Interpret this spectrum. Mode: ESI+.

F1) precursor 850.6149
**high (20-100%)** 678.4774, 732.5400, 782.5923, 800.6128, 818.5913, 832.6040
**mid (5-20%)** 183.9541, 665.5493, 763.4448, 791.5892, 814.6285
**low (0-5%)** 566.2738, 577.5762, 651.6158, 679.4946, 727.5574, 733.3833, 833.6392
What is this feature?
Losses from the precursor: H2O to 832.6040, CH4O to 818.5913. No formula scored well. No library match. Retention time: 1819 s.

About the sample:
Organism: Mus musculus
Acquired on: LTQ Orbitrap Velos Pro
Time: 4 days
Material: lung
Method: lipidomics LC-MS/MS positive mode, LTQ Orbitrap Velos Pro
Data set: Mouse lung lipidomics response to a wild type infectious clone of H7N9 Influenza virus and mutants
